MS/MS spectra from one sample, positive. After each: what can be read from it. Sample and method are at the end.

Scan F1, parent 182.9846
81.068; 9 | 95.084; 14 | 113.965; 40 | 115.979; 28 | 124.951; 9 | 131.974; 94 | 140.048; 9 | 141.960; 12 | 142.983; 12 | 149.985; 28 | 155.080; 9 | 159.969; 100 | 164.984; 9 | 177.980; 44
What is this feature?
Reads as inorganic or metal-containing ion. This scan alone may not settle the call. Estimated probability 0.78. RT 1.6 min.

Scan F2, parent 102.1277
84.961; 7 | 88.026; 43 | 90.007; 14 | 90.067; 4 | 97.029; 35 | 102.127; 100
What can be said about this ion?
The ion is C6H16N+. RT 1.6 min.

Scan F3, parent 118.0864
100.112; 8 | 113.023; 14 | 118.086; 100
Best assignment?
Tentative composition C5H12NO2+. This scan alone may not settle the call. RT 1.6 min.

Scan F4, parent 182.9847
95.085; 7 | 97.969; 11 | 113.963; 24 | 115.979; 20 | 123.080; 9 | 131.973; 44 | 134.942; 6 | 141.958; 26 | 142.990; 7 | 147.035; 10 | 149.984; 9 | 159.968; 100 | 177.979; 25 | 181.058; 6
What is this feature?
Reads as inorganic or metal-containing ion. Estimated probability 0.80. RT 1.6 min.

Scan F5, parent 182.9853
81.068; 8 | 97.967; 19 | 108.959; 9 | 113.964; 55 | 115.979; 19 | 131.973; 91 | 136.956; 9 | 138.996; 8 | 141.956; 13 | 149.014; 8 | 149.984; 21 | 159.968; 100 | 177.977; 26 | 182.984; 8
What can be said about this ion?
Reads as inorganic or metal-containing ion. Estimated probability 0.80. RT 1.6 min.

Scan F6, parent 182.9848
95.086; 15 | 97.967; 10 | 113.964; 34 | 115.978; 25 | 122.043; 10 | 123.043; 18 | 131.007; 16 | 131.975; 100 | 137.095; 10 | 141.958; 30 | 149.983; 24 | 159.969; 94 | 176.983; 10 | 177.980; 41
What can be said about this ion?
Reads as inorganic or metal-containing ion. Estimated probability 0.80. RT 1.7 min.

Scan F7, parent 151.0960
78.984; 10 | 89.059; 100 C4H9O2+ (C2H6O2 lost) | 96.994; 8 | 102.966; 3 | 104.009; 6 | 107.074; 8 | 108.089; 10 | 123.079; 7 | 133.088; 10 | 134.011; 6 | 145.052; 10 | 149.048; 9
Annotation?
Likely formula C6H14O4 ([M+H]+, ion C6H15O4+). This scan alone may not settle the call. Estimated probability 0.90. RT 1.7 min.
Candidates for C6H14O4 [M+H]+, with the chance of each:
Triethylene glycol, OCCOCCOCCO (44%)
other (56%)

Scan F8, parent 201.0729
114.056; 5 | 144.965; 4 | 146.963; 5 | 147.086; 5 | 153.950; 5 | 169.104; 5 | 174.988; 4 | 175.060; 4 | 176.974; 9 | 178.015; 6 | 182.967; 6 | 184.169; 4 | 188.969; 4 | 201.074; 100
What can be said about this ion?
Reads as inorganic or metal-containing ion. This scan alone may not settle the call. Estimated probability 0.69. RT 1.7 min.

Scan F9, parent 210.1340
85.025; 9 | 87.043; 76 C4H7O2+ | 106.036; 10 | 107.071; 20 C4H11O3+ | 116.004; 8 | 133.086; 8 C6H13O3+ (C2H7NO2 lost) | 151.093; 8 | 153.052; 9 | 167.024; 9 | 175.095; 100 C8H15O4+ (H2O + NH3 lost) | 176.099; 15 | 181.028; 15 | 192.119; 10 | 195.116; 27
Annotation?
Likely formula C8H16O5 ([M+NH4]+, ion C8H20NO5+). This scan alone may not settle the call. Estimated probability 0.92. RT 1.7 min.
Candidates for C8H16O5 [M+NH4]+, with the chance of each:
2-[2-[2-(2-hydroxyethoxy)ethoxy]ethoxy]acetaldehyde, O=CCOCCOCCOCCO (15%)
1,4,7,10-tetraoxacyclododecan-2-ol, OC1COCCOCCOCCO1 (5%)
2-[2-(2-hydroxyethoxy)ethoxy]ethyl acetate, CC(=O)OCCOCCOCCO (5%)
other (75%)

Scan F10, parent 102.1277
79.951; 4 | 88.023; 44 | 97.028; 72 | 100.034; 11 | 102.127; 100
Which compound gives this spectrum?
Tentative composition C6H16N+. Much of the strong signal is not assigned to this ion. RT 1.8 min.

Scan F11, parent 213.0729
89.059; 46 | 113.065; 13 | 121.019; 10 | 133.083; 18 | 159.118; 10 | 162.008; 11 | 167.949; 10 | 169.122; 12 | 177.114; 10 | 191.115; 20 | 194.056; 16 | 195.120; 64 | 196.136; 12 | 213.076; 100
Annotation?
Fragments with one fitting formula: 89.059 C4H9O2+. No formula scored well. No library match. RT 1.8 min.

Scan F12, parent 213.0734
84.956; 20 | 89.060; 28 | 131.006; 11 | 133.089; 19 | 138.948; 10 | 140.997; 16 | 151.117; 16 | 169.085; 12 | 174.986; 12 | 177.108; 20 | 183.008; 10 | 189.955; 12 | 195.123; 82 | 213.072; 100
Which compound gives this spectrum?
Fragments with one fitting formula: 89.060 C4H9O2+. No formula scored well. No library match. RT 1.8 min.

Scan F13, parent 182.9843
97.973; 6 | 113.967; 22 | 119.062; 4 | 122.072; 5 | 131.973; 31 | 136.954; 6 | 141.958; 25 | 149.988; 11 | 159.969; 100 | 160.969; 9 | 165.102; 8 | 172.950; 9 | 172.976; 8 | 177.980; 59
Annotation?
Reads as inorganic or metal-containing ion. Estimated probability 0.80. RT 1.8 min.

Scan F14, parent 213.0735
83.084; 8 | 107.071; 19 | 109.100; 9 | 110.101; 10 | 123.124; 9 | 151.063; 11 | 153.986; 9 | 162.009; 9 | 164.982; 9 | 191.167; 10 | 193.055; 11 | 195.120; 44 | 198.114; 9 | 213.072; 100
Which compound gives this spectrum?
Fragments with one fitting formula: 107.071 C4H11O3+. No formula scored well. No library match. RT 1.8 min.

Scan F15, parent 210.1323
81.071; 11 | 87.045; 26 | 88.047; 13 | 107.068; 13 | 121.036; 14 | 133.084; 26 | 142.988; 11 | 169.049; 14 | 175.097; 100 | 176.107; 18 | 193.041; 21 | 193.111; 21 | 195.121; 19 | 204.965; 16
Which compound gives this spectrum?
Tentative composition C8H20NO5+. This scan alone may not settle the call. RT 1.8 min.

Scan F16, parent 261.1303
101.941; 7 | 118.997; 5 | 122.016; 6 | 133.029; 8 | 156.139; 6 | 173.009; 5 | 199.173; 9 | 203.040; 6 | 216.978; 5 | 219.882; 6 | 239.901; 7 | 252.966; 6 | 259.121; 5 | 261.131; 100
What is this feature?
The ion is C10H22NaO6+. This ion alone may not settle the call. RT 1.9 min.

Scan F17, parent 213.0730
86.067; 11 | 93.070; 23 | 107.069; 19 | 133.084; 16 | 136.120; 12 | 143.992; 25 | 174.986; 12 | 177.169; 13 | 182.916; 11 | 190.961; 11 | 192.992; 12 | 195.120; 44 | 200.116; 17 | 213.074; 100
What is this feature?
Fragments with one fitting formula: 107.069 C4H11O3+. No formula scored well. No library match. RT 1.9 min.

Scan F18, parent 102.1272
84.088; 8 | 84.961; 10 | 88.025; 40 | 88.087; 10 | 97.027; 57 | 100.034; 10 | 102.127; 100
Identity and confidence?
Tentative composition C6H16N+. RT 1.9 min.

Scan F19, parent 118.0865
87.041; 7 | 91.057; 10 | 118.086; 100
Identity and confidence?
Tentative composition C5H12NO2+. This scan alone may not settle the call. RT 1.9 min.

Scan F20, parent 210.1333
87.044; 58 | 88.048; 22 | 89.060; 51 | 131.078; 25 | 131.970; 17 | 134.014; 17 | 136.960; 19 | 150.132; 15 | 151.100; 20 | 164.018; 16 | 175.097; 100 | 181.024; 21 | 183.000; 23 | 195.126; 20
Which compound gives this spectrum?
Tentative composition C8H20NO5+. Much of the strong signal is not assigned to this ion. RT 1.9 min.

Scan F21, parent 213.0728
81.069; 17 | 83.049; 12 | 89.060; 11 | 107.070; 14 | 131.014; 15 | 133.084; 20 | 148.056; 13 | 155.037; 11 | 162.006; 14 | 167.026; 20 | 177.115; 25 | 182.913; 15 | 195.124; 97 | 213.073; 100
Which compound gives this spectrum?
Fragments with one fitting formula: 107.070 C4H11O3+, 89.060 C4H9O2+. No formula scored well. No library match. RT 1.9 min.

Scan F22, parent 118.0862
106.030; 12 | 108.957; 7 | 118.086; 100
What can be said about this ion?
Tentative composition C5H12NO2+. This scan alone may not settle the call. RT 1.9 min.

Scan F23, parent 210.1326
87.043; 37 C4H7O2+ | 95.082; 10 | 103.039; 10 C4H7O3+ | 107.068; 11 | 113.034; 10 | 119.999; 8 | 151.041; 8 | 155.090; 8 | 166.032; 10 | 175.097; 100 C8H15O4+ (H2O + NH3 lost) | 188.972; 9 | 192.103; 11 | 195.121; 19 | 198.932; 8
Annotation?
Likely formula C8H16O5 ([M+NH4]+, ion C8H20NO5+). This scan alone may not settle the call. Estimated probability 0.90. RT 1.9 min.
Candidates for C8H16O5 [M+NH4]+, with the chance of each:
2-[2-[2-(2-hydroxyethoxy)ethoxy]ethoxy]acetaldehyde, O=CCOCCOCCOCCO (15%)
1,4,7,10-tetraoxacyclododecan-2-ol, OC1COCCOCCOCCO1 (5%)
2-[2-(2-hydroxyethoxy)ethoxy]ethyl acetate, CC(=O)OCCOCCOCCO (5%)
other (75%)

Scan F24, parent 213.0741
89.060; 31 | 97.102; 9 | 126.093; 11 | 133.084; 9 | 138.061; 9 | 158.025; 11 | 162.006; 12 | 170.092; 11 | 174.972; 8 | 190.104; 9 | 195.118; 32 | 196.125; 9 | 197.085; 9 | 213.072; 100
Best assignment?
Fragments with one fitting formula: 89.060 C4H9O2+. No formula scored well. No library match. RT 1.9 min.

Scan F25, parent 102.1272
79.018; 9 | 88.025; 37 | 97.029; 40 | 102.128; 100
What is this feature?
Tentative composition C6H16N+. This scan alone may not settle the call. RT 2.0 min.

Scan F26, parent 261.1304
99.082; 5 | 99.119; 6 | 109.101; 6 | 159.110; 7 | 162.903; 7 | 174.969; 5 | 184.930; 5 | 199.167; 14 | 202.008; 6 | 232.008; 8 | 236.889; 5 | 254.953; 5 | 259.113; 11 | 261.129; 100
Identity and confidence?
Tentative composition C10H22NaO6+. This ion alone may not settle the call. RT 2.0 min.

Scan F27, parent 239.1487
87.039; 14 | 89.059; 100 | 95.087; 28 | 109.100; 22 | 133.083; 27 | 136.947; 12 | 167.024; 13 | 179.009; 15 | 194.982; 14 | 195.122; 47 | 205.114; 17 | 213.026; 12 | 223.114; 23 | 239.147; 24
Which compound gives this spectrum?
[M+H]+ of C10H22O6; a weak lead is pentaethylene glycol, OCCOCCOCCOCCOCCO or something close to it. RT 2.0 min.

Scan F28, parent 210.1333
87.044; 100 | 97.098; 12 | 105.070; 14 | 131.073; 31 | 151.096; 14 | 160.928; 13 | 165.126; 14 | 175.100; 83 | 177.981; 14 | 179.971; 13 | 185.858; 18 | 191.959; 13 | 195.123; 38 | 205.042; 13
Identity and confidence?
Tentative composition C8H20NO5+. RT 2.0 min.

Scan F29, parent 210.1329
85.099; 8 | 87.044; 48 C4H7O2+ | 89.060; 18 C4H9O2+ | 91.056; 9 | 120.959; 10 | 131.068; 9 | 149.053; 9 | 151.020; 10 | 175.096; 100 C8H15O4+ (H2O + NH3 lost) | 176.102; 11 | 181.031; 9 | 193.106; 22 C8H17O5+ (NH3 lost) | 195.129; 9 | 205.923; 11
What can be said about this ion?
Tentative composition C8H20NO5+. Estimated probability 0.84. RT 2.0 min.

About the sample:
MS platform: maXis
Sample metadata: method: RP C18 LC-MS/MS positive, maXis qTOF; run type: blank
Project: AMG 500 antibiotics 09222016
